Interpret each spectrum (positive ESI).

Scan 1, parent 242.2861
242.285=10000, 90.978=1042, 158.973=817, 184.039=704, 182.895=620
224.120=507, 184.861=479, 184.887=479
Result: The ion is C16H36N+. A better scan would help confirm this. Eluted at 8.3 min.

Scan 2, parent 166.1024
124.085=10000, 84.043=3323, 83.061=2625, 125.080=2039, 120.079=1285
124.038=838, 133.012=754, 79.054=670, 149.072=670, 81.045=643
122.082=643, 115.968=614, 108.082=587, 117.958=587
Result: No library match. Formula: undetermined. Eluted at 8.4 min.

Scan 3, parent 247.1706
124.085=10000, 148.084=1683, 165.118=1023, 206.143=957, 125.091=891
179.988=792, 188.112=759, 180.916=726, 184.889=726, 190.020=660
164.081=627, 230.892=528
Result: Tentative composition C16H23O2+. A better scan would help confirm this. Much of the strong signal is not assigned to this ion. Eluted at 8.4 min.

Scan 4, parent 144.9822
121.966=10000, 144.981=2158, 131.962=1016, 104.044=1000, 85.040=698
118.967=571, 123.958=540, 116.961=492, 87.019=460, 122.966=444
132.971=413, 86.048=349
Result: Tentative composition C2H7ClO3P+. A better scan would help confirm this. Much of the strong signal is not assigned to this ion. Eluted at 8.5 min.

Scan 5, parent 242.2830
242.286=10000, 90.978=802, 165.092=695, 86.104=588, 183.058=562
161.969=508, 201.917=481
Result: Tentative composition C16H36N+. A better scan would help confirm this. Eluted at 8.5 min.

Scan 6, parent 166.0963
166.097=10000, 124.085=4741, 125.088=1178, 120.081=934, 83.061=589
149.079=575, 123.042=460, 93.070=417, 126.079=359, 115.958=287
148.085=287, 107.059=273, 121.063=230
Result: Tentative composition C8H12N3O+. A better scan would help confirm this. Eluted at 8.5 min.

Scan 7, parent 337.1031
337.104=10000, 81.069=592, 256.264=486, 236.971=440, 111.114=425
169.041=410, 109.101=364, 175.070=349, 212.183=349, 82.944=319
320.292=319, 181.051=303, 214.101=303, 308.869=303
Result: Tentative composition C18H18NaO5+. A better scan would help confirm this. Eluted at 8.5 min.

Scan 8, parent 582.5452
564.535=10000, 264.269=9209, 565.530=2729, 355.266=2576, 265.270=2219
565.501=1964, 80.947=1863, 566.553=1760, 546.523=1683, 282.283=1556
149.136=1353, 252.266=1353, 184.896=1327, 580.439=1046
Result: Likely the lipid Cer 36:1;O3 (C36H71NO4, [M+H]+). (p = 0.74). Eluted at 8.7 min.
Peak formulas, by exact mass: 264.269 C18H34N+; 546.523 C36H68NO2+ (2 H2O lost); 564.535 C36H70NO3+ (H2O lost)

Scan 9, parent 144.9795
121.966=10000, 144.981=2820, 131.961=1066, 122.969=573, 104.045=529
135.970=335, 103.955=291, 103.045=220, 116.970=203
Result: Likely inorganic or metal-containing ion. (p = 0.80). Eluted at 8.7 min.

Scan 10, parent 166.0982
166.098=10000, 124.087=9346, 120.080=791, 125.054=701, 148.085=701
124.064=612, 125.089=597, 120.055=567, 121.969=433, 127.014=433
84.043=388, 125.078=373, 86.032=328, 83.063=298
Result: Ion C8H12N3O+, likely [M+H]+ of C8H11N3O; structure open. (p = 0.74). Eluted at 8.7 min.
Possible structures for C8H11N3O [M+H]+ (probability): CC(=O)Nc1ccc(C)c(N)n1 (in silico): 5%; CC(=O)Nc1cc(C)cc(N)n1 (in silico): 4%; CC(=O)Nc1nc(N)ccc1C (in silico): 3%; none of these: 88%
Peak formulas, by exact mass: 120.055 C6H6N3+ (C2H6O lost); 124.087 C6H10N3+ (C2H2O lost); 166.098 C8H12N3O+ (precursor)

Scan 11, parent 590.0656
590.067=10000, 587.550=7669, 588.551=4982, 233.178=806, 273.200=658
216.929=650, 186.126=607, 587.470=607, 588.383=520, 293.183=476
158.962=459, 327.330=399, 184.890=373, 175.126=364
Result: Likely inorganic or metal-containing ion. (p = 0.80). Eluted at 8.8 min.

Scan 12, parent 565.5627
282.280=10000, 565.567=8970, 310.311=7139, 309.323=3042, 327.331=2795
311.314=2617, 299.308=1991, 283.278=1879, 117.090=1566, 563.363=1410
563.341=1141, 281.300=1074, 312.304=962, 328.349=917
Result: Tentative composition C36H73N2O2+. A better scan would help confirm this. (p = 0.77). Eluted at 8.8 min.
Possible structures for C36H72N2O2 [M+H]+ (probability): N-[2-(hexadecanoylamino)ethyl]octadecanamide, CCCCCCCCCCCCCCCCCC(=O)NCCNC(=O)CCCCCCCCCCCCCCC: 16%; N-[4-(hexadecanoylamino)butyl]hexadecanamide, CCCCCCCCCCCCCCCC(=O)NCCCCNC(=O)CCCCCCCCCCCCCCC: 14%; none of these: 70%
Peak formulas, by exact mass: 117.090 C6H13O2+; 282.280 C18H36NO+; 299.308 C18H39N2O+; 310.311 C20H40NO+; 565.567 C36H73N2O2+ (precursor)

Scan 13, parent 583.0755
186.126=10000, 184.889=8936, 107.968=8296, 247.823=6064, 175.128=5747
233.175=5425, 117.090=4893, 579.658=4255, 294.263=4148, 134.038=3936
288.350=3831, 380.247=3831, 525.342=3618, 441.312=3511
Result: Likely inorganic or metal-containing ion. A better scan would help confirm this. (p = 0.76). Eluted at 8.8 min.

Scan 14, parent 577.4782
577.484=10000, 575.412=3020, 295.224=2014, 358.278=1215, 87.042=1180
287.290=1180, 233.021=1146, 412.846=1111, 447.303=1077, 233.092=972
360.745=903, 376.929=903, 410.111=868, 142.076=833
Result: Tentative composition C34H66NaO5+. A better scan would help confirm this. Eluted at 9.0 min.

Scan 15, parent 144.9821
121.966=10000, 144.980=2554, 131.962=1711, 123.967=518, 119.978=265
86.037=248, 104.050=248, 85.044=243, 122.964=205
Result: Likely inorganic or metal-containing ion. (p = 0.80). Eluted at 9.0 min.

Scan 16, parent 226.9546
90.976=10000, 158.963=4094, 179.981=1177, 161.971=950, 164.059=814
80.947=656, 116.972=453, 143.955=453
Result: Likely inorganic or metal-containing ion. (p = 0.80). Eluted at 9.0 min.

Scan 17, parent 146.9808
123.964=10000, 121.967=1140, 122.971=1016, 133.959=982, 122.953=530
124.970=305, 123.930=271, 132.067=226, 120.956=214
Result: Likely inorganic or metal-containing ion. (p = 0.80). Eluted at 9.1 min.

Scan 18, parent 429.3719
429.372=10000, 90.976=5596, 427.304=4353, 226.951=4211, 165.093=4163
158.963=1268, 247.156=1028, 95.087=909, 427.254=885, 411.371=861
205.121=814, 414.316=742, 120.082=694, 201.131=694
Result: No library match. Formula: undetermined. Small ions: 120.082 C8H10N+, 95.087 C7H11+. Eluted at 9.1 min.

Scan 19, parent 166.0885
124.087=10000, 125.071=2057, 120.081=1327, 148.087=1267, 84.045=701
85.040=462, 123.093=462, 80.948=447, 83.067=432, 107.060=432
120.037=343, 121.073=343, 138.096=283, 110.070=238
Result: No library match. Formula: undetermined. Small ions: 120.081 C8H10N+, 84.045 C4H6NO+. Eluted at 9.1 min.

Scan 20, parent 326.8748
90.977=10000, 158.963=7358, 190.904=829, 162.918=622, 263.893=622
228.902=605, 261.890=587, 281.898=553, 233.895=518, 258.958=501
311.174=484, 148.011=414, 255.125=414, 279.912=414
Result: Likely inorganic or metal-containing ion. (p = 0.80). Eluted at 9.2 min.

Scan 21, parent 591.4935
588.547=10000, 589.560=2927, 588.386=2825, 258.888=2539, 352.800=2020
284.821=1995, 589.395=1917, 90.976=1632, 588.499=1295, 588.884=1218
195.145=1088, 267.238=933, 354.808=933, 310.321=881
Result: Tentative composition C35H68NaO5+. Another ion of the same compound would help confirm this. Much of the strong signal is not assigned to this ion. Eluted at 9.2 min.

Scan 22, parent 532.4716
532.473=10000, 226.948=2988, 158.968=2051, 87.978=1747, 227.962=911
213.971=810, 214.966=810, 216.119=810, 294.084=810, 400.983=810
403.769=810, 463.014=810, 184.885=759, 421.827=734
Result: The ion is C32H63NNaO3+. Another ion of the same compound would help confirm this. Eluted at 9.2 min.

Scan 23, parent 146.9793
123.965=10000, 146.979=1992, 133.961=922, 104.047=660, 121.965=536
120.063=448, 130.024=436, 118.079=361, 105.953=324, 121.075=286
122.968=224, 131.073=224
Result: Likely inorganic or metal-containing ion. (p = 0.80). Eluted at 9.2 min.

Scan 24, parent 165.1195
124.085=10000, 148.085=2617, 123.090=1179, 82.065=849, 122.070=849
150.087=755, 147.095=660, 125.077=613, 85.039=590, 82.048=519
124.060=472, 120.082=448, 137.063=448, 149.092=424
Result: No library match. Formula: undetermined. Eluted at 9.3 min.

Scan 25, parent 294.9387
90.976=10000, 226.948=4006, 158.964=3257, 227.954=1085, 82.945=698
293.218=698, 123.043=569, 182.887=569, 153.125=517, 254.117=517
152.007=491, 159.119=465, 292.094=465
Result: Likely inorganic or metal-containing ion. (p = 0.80). Eluted at 9.3 min.

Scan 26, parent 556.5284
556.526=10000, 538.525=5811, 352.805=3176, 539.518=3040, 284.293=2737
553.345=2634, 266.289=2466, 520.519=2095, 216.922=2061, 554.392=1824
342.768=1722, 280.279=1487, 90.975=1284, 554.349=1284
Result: The ion is C34H70NO4+. A better scan would help confirm this. Much of the strong signal is not assigned to this ion. Eluted at 9.3 min.

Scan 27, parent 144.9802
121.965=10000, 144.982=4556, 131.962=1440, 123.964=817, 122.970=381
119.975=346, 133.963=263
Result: Likely inorganic or metal-containing ion. (p = 0.80). Eluted at 9.3 min.

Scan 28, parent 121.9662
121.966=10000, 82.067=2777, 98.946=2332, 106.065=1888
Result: Likely inorganic or metal-containing ion. A better scan would help confirm this. (p = 0.77). Eluted at 9.4 min.

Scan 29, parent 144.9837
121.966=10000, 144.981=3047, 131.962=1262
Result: Likely inorganic or metal-containing ion. (p = 0.80). Eluted at 9.4 min.

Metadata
Source: Homo sapiens
Acquired on: impact
Material: feces
Method: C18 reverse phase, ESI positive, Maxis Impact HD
Extract: ethanol-water (9:1)
Time: day 0
Clinical group: healthy
Dataset: Malawi Legume Study
Accession: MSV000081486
